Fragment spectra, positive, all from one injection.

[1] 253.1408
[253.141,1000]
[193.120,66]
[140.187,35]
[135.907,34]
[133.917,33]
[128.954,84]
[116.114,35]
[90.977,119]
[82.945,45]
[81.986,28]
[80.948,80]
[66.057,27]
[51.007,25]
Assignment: Best ion formula, uncertain: C12H22NaO4+. Elutes at 169 s.

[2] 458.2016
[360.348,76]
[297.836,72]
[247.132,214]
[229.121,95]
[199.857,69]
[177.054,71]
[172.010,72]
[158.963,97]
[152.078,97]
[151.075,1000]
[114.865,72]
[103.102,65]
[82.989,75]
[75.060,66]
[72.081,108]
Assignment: C21H32NO10+; most likely C21H28O10 as [M+NH4]+. No structure assigned. Class: Organooxygen compounds. A better scan would help confirm this. Elutes at 171 s.
Assigned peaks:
  177.054 C10H9O3+
  151.075 C9H11O2+
Candidates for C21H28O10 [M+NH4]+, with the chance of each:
  gamma-CEHC glucuronide, Cc1c(OC2OC(C(=O)O)C(O)C(O)C2O)cc2c(c1C)OC(C)(CCC(=O)O)CC2, p=0.40
  not listed, p=0.60

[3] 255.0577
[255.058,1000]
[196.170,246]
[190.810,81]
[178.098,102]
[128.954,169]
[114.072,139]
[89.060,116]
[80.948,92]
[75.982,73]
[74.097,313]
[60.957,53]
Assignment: By mass alone: 89.060 C4H9O2+. Possible markers: 89.060 (polyethylene glycol unit). No confident formula. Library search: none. Elutes at 181 s.

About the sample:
Source: Homo sapiens
Instrument: Q Exactive
This injection: material: blood plasma
Title: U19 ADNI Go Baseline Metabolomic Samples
Tags: plasma
